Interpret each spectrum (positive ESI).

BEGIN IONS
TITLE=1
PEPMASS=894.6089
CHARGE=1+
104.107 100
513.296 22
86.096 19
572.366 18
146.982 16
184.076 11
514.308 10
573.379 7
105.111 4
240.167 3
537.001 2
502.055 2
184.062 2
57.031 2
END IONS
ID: By mass alone: 104.107 C5H14NO+, 86.096 C5H12N+. No confident formula. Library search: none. Eluted at 4.4 min.

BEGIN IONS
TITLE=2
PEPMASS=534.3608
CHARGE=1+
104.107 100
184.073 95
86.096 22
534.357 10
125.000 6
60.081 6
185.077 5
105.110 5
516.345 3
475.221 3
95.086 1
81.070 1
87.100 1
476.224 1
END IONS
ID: By mass alone: 104.107 C5H14NO+, 86.096 C5H12N+, 60.081 C3H10N+. Candidate ion formulas, none certain: C25H53NNaO9+, score 0.12. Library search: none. Eluted at 3.7 min.

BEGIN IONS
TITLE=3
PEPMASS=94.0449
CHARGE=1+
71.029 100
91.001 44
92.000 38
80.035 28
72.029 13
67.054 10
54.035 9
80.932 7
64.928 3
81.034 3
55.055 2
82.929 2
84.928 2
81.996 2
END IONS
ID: No confident formula. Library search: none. Eluted at 4.5 min.

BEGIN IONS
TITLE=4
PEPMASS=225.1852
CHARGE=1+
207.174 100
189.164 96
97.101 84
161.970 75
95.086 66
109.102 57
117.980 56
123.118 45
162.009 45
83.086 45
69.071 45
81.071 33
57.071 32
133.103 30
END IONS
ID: The ion is C14H25O2+. This scan alone may not settle the call. Confidence 0.96. Eluted at 3.9 min.
Assigned peaks: 207.174: C14H23O+ (H2O lost); 189.164: C14H21+ (2 H2O lost); 97.101: C7H13+; 95.086: C7H11+; 83.086: C6H11+; 81.071: C6H9+; 69.071: C5H9+; 57.071: C4H9+

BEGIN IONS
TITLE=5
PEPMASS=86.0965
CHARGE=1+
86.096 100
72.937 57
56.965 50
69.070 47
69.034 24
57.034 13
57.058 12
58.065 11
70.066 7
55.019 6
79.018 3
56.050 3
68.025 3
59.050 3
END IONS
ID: The ion is C5H12N+. Possibly formed in the source. Eluted at 0.8 min.

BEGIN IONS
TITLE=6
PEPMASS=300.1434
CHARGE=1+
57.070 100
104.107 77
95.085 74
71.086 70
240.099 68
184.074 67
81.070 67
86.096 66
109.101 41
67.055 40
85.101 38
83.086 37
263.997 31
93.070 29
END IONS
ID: By mass alone: 109.101 C8H13+, 104.107 C5H14NO+, 95.085 C7H11+, 93.070 C7H9+, 86.096 C5H12N+, 85.101 C6H13+, 83.086 C6H11+, 81.070 C6H9+, 71.086 C5H11+, 67.055 C5H7+, 57.070 C4H9+. Candidate ion formulas, none certain: C14H22NO6+, score 0.44. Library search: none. Eluted at 3.6 min.

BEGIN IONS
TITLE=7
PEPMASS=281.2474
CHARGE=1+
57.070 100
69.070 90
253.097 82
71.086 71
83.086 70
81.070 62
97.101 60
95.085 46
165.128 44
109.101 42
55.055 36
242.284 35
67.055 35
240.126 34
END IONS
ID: Best ion formula, uncertain: C18H33O2+. Another ion of the same compound would help confirm this. Confidence 0.72. Eluted at 4.5 min.
Assigned peaks: 165.128: C11H17O+; 109.101: C8H13+; 97.101: C7H13+; 95.085: C7H11+; 83.086: C6H11+; 81.070: C6H9+; 71.086: C5H11+; 69.070: C5H9+; 67.055: C5H7+; 57.070: C4H9+; 55.055: C4H7+

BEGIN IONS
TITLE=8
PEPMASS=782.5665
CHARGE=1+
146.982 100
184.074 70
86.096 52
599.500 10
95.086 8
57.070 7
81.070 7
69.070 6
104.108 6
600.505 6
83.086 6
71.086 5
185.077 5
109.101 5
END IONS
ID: C42H82NNaO8P+; most likely C42H82NO8P as [M+Na]+. No structure assigned. Class: Glycerophospholipids. Confidence 0.74. Eluted at 4.1 min.
Assigned peaks: 146.982: C2H5NaO4P+; 109.101: C8H13+; 95.086: C7H11+; 86.096: C5H12N+; 83.086: C6H11+; 81.070: C6H9+; 71.086: C5H11+; 69.070: C5H9+; 57.070: C4H9+

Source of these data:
Source: Mus musculus
MS platform: Q-Exactive
Study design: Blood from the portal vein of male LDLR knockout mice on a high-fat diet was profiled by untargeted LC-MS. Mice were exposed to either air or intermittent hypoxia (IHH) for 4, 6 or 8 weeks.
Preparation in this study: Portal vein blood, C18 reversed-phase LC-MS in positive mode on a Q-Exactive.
Sample: time: 6 weeks; method: C18 reversed-phase, positive mode, Q-Exactive; medium: high-fat diet; genotype: LDLR knockout; treatment: air (control); latitude and longitude as deposited: 32.84 N, 117.26 W; material: portal vein blood
Project: Mouse Blood Metabolites
